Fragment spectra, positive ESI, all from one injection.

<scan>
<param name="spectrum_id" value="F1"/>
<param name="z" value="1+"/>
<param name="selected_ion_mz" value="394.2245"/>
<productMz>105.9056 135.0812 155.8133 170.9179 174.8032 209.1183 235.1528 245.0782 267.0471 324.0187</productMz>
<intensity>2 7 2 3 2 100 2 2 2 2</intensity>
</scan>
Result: Ion formula probably C21H32NO6+. A better scan would help confirm this. Retention time: 2.5 min.

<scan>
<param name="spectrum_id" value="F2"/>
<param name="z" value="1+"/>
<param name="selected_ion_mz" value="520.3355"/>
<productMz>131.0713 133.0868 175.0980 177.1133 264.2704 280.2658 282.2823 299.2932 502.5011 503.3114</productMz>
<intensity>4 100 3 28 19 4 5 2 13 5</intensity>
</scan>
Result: Likely undecaethylene glycol, OCCOCCOCCOCCOCCOCCOCCOCCOCCOCCOCCO (C22H46O12, [M+NH4]+). Class: Organooxygen compounds. Retention time: 2.3 min.
Structure candidates for C22H46O12 [M+NH4]+, most likely first: undecaethylene glycol, OCCOCCOCCOCCOCCOCCOCCOCCOCCOCCOCCO 0.84; none of these 0.16

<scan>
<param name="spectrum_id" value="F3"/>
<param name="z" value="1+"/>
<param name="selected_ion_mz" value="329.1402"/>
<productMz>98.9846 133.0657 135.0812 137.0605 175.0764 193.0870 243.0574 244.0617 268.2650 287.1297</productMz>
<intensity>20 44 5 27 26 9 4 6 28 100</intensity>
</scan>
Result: Ion formula probably C19H21O5+. Retention time: 2.9 min.

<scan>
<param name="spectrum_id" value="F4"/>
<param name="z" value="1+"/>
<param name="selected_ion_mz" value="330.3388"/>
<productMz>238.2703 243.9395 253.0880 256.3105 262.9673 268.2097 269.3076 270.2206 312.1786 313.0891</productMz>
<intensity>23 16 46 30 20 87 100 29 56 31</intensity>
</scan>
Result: Ion formula C20H44NO2+; adduct and structure open. A better scan would help confirm this. Much of the strong signal is not assigned to this ion. Retention time: 1.9 min.

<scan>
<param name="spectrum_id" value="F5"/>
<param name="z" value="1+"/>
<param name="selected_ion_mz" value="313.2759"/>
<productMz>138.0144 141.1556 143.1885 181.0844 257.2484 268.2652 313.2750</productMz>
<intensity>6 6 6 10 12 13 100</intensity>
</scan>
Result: Ion formula probably C19H37O3+. A better scan would help confirm this. Retention time: 2.1 min.

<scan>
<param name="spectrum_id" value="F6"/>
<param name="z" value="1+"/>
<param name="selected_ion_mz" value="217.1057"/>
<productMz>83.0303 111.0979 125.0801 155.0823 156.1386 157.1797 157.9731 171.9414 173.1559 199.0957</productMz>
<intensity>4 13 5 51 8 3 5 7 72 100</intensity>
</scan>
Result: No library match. No confident formula. Precursor loses H2O to 199.0957. Fragments with one fitting formula: 155.0823 C7H11N2O2+. Retention time: 2.5 min.

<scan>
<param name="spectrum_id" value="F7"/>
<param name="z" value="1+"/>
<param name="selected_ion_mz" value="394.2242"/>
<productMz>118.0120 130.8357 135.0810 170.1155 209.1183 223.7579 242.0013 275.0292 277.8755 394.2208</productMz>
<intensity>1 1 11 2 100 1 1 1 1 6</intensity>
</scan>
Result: Fragment formulas: 209.1183 C12H17O3+, 135.0810 C9H11O+. Ion formula probably C21H32NO6+. Class: Benzene and substituted derivatives. Retention time: 2.3 min.

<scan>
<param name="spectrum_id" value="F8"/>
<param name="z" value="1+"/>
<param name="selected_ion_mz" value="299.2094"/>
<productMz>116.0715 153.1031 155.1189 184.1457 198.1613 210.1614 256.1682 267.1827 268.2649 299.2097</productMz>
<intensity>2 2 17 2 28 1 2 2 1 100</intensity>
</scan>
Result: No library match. Formula candidates: C14H27N4O3+ (score 0.74, explains 88%). Top candidate: [M+H]+ of C14H26N4O3. Fragments with one fitting formula: 155.1189 C8H15N2O+, 153.1031 C8H13N2O+, 116.0715 C5H10NO2+. Retention time: 2.7 min.

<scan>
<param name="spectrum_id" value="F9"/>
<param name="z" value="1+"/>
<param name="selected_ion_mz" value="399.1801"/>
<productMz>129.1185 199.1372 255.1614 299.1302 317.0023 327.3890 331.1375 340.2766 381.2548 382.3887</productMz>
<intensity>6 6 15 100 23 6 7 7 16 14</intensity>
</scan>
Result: Ion formula probably C21H28NaO6+. A better scan would help confirm this. Retention time: 2.7 min.

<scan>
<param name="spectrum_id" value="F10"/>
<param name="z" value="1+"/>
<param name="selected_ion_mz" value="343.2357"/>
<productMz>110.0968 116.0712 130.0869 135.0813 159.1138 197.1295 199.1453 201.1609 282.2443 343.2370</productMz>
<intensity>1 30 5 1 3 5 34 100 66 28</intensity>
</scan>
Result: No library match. No confident formula. Fragments with one fitting formula: 130.0869 C6H12NO2+, 116.0712 C5H10NO2+. Retention time: 3.0 min.

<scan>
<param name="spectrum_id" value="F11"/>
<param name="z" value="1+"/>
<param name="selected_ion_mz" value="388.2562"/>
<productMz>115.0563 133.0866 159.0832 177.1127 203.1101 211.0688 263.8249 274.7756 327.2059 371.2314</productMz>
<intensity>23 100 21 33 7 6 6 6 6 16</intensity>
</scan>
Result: Likely Octaethylene glycol, OCCOCCOCCOCCOCCOCCOCCOCCO (C16H34O9, [M+NH4]+). A better scan would help confirm this. Retention time: 2.6 min.
Structure candidates for C16H34O9 [M+NH4]+, most likely first: Octaethylene glycol, OCCOCCOCCOCCOCCOCCOCCOCCO 0.72; none of these 0.28

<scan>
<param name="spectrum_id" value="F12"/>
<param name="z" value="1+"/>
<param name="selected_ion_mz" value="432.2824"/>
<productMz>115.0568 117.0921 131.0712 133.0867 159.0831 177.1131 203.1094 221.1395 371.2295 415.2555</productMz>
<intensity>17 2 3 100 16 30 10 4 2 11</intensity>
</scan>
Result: Main product ions: 415.2555 C18H39O10+, 177.1131 C8H17O4+, 133.0867 C6H13O3+. Likely Nonaethylene glycol, OCCOCCOCCOCCOCCOCCOCCOCCOCCO (C18H38O10, [M+NH4]+). Class: Organooxygen compounds. Retention time: 2.4 min.
Structure candidates for C18H38O10 [M+NH4]+, most likely first: Nonaethylene glycol, OCCOCCOCCOCCOCCOCCOCCOCCOCCO 0.90; none of these 0.10

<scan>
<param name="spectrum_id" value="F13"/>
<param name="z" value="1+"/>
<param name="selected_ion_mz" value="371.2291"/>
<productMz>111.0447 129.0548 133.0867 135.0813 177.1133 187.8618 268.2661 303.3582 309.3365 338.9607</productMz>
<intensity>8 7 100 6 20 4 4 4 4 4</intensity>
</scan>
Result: Fragment formulas: 177.1133 C8H17O4+, 133.0867 C6H13O3+. Ion formula probably C16H35O9+. Retention time: 2.4 min.

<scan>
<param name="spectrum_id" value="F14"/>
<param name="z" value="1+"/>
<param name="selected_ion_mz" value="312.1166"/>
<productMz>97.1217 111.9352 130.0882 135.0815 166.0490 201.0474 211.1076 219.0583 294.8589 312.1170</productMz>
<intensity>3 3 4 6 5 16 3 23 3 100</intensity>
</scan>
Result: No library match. Formula candidates: C19H19ClNO+ (score 0.79, explains 40%); C18H19NO2P+ (score 0.21, explains 40%). Top candidate: [M+H]+ of C19H18ClNO. Retention time: 2.9 min.

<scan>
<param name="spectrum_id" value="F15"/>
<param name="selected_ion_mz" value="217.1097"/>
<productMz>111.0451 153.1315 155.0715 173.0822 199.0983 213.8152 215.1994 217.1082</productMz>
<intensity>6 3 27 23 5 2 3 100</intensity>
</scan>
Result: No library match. No confident formula. Precursor loses H2O to 199.0983. Fragments with one fitting formula: 173.0822 C8H13O4+, 155.0715 C8H11O3+, 111.0451 C6H7O2+. Retention time: 1.9 min.

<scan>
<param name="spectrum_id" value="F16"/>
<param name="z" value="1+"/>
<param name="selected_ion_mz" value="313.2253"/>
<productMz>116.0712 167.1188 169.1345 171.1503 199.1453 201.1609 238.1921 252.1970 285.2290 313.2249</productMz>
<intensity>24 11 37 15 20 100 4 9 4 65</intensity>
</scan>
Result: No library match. Formula candidates: C15H29N4O3+ (score 0.29, explains 75%). Fragments with one fitting formula: 171.1503 C9H19N2O+, 169.1345 C9H17N2O+, 167.1188 C9H15N2O+, 116.0712 C5H10NO2+. Retention time: 2.8 min.

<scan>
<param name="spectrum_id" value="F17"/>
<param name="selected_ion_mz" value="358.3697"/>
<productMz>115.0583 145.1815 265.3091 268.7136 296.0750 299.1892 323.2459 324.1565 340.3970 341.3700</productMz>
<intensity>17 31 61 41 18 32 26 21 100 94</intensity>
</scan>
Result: Ion formula probably C22H48NO2+. A better scan would help confirm this. Much of the strong signal is not assigned to this ion. Retention time: 2.1 min.

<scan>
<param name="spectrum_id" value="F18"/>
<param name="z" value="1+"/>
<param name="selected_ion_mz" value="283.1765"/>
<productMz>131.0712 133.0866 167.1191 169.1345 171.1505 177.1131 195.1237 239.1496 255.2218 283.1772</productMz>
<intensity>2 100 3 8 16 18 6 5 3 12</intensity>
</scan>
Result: Fragment formulas: 239.1496 C10H23O6+, 195.1237 C8H19O5+, 177.1131 C8H17O4+, 133.0866 C6H13O3+. Likely Hexaethylene glycol, OCCOCCOCCOCCOCCOCCO (C12H26O7, [M+H]+). Class: Organooxygen compounds. Retention time: 2.4 min.
Structure candidates for C12H26O7 [M+H]+, most likely first: Hexaethylene glycol, OCCOCCOCCOCCOCCOCCO 0.87; none of these 0.13

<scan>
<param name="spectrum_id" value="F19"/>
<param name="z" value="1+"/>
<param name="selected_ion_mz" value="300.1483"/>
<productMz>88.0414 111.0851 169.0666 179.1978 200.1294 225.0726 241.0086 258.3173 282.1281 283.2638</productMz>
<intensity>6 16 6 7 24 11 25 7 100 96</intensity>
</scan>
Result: Ion formula probably C14H23ClN3O2+. A better scan would help confirm this. Much of the strong signal is not assigned to this ion. Retention time: 1.8 min.

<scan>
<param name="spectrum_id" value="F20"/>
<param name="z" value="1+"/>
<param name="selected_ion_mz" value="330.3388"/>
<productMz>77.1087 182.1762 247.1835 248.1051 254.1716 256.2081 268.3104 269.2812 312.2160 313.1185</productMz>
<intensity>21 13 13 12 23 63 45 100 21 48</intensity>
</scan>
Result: Ion formula C20H44NO2+; adduct and structure open. A better scan would help confirm this. Much of the strong signal is not assigned to this ion. Retention time: 1.7 min.

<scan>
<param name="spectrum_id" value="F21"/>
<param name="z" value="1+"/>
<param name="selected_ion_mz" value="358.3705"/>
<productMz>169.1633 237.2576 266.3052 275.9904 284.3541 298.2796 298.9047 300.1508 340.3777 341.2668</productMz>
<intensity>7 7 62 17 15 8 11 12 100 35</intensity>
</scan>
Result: Ion formula probably C22H48NO2+. A better scan would help confirm this. Much of the strong signal is not assigned to this ion. Retention time: 1.7 min.

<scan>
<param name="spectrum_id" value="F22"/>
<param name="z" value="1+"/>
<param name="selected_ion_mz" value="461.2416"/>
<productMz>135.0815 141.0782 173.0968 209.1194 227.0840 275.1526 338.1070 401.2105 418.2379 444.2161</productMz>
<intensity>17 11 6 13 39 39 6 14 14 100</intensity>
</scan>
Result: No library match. No confident formula. Precursor loses NH3 to 444.2161. Fragments with one fitting formula: 141.0782 C5H9N4O+, 135.0815 C9H11O+. Retention time: 2.8 min.

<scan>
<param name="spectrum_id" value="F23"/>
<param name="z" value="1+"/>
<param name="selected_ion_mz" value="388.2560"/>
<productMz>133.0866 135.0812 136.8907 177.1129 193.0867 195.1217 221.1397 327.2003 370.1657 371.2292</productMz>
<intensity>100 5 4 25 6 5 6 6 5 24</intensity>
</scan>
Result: Fragment formulas: 371.2292 C16H35O9+, 177.1129 C8H17O4+, 133.0866 C6H13O3+. Likely Octaethylene glycol, OCCOCCOCCOCCOCCOCCOCCOCCO (C16H34O9, [M+NH4]+). Class: Organooxygen compounds. Retention time: 2.3 min.
Structure candidates for C16H34O9 [M+NH4]+, most likely first: Octaethylene glycol, OCCOCCOCCOCCOCCOCCOCCOCCO 0.90; none of these 0.10

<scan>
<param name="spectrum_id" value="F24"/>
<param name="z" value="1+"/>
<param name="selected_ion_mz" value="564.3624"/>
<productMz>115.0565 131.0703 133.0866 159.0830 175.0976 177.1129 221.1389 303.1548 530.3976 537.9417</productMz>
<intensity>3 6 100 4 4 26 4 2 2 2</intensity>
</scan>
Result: Likely dodecaethylene glycol, OCCOCCOCCOCCOCCOCCOCCOCCOCCOCCOCCOCCO (C24H50O13, [M+NH4]+). A better scan would help confirm this. Retention time: 2.3 min.
Structure candidates for C24H50O13 [M+NH4]+, most likely first: dodecaethylene glycol, OCCOCCOCCOCCOCCOCCOCCOCCOCCOCCOCCOCCO 0.72; OCCOCCOCCOCCOCCOCCCCOCCOCCOCCOCCOCCOO 0.03; none of these 0.25

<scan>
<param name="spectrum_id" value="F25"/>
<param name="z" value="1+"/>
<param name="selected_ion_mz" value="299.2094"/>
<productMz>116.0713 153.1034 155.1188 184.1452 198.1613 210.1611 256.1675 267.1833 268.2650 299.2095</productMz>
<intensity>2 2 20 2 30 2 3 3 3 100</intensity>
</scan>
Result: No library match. Formula candidates: C14H27N4O3+ (score 0.74, explains 82%). Top candidate: [M+H]+ of C14H26N4O3. Fragments with one fitting formula: 155.1188 C8H15N2O+, 153.1034 C8H13N2O+, 116.0713 C5H10NO2+. Retention time: 2.6 min.

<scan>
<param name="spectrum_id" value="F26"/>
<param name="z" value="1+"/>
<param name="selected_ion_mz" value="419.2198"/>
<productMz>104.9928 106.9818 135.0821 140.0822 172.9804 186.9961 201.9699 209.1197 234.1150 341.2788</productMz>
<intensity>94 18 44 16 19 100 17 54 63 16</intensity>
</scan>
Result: Ion formula probably C22H31N2O6+. Another ion of the same compound would help confirm this. Retention time: 2.8 min.

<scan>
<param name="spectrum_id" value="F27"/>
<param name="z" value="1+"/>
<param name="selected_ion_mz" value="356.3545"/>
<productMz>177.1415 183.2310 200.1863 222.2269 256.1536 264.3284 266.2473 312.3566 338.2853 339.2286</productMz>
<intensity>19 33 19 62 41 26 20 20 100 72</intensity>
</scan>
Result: Ion formula probably C22H46NO2+. A better scan would help confirm this. Much of the strong signal is not assigned to this ion. Retention time: 2.0 min.

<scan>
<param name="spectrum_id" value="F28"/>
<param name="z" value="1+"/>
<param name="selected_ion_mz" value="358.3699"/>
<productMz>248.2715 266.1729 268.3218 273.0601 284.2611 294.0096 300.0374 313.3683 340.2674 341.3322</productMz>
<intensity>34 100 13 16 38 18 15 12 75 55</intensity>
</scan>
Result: Ion formula probably C22H48NO2+. Much of the strong signal is not assigned to this ion. Retention time: 1.9 min.

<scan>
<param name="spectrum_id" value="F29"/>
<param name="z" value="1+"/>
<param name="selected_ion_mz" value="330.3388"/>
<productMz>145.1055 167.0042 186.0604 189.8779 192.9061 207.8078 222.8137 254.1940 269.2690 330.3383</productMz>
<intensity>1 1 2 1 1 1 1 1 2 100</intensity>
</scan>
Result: Ion formula C20H44NO2+; adduct and structure open. A better scan would help confirm this. Retention time: 1.9 min.

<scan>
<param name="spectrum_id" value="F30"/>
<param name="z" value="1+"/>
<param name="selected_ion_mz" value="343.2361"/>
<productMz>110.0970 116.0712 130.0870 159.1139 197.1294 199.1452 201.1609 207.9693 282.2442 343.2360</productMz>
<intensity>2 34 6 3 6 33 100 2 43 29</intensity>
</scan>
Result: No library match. No confident formula. Fragments with one fitting formula: 130.0870 C6H12NO2+, 116.0712 C5H10NO2+. Retention time: 2.8 min.

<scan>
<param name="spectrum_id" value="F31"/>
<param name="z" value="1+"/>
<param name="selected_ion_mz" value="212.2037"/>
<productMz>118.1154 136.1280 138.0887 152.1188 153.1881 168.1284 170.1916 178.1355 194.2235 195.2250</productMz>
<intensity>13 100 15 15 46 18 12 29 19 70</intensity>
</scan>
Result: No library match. No confident formula. Fragments with one fitting formula: 170.1916 C11H24N+. Retention time: 2.1 min.

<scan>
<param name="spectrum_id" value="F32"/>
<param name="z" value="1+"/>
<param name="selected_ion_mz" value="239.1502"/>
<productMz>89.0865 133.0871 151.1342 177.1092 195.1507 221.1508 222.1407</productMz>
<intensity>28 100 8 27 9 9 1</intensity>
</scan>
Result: Tentatively pentaethylene glycol, OCCOCCOCCOCCOCCO or a related isomer (C10H22O6, [M+H]+). Retention time: 2.5 min.
Structure candidates for C10H22O6 [M+H]+, most likely first: pentaethylene glycol, OCCOCCOCCOCCOCCO 0.28; none of these 0.72

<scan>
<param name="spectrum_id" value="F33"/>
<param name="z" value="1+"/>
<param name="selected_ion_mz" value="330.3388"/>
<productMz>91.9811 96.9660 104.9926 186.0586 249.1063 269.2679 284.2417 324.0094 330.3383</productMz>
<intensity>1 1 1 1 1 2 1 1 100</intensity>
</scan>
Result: Ion formula C20H44NO2+; adduct and structure open. A better scan would help confirm this. Retention time: 1.7 min.

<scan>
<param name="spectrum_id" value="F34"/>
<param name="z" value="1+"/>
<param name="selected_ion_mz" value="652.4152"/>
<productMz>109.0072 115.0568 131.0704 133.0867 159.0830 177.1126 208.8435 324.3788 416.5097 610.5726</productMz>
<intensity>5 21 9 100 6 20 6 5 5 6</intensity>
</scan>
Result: Likely HO-PEG14-OH, OCCOCCOCCOCCOCCOCCOCCOCCOCCOCCOCCOCCOCCOCCO (C28H58O15, [M+NH4]+). A better scan would help confirm this. Retention time: 2.6 min.
Structure candidates for C28H58O15 [M+NH4]+, most likely first: HO-PEG14-OH, OCCOCCOCCOCCOCCOCCOCCOCCOCCOCCOCCOCCOCCOCCO 0.72; none of these 0.28

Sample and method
Organism or sample type: Homo sapiens
Acquired on: LTQ Orbitrap Velos
Treatment: viral protein NSP11 plasmid
Material: cells
Strain: HEK293T
Time: 48 h
Data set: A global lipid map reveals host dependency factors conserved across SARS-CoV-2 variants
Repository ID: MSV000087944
